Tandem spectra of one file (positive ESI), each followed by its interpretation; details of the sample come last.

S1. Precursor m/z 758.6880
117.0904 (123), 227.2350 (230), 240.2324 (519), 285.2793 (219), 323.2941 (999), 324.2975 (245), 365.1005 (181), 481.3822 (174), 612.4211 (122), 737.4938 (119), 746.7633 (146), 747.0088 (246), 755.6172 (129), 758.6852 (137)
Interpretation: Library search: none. Formula candidates: C45H92NO7+ (39% of fragment height). Eluted at 12.1 min.

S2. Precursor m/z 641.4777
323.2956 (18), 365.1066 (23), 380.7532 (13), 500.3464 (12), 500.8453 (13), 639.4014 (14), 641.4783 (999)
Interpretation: Best ion formula, uncertain: C40H65O6+. A better scan would help confirm this. Eluted at 12.2 min.

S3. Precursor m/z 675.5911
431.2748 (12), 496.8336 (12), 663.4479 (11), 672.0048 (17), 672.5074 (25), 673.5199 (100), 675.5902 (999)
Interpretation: Likely inorganic or metal-containing ion. Eluted at 12.7 min.

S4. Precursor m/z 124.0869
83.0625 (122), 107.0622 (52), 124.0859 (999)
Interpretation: The ion is C6H10N3+. A better scan would help confirm this. Eluted at 13.1 min.

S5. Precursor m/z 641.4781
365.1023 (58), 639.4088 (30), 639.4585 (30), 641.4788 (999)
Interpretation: Best ion formula, uncertain: C40H65O6+. Eluted at 12.1 min.

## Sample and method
Source given for the study: food metagenome
MS platform: maXis
Study design: Untargeted LC-MS/MS metabolomics of non-fermented liquid foods and beverages such as sauces, juices, milks and sodas, from the Global FoodOmics project. Samples are ethanol extracts of diverse food items, with blanks and a standard mix as controls.
Material: Salad_dressing_NFS_for_salads
Extract: ethanol
Method: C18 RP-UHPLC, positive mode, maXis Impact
Data set: GFOP - Food - Plate8 normalLQ
Keywords: Global FoodOmics, GFOP, food, beverage, liquid, metabolome
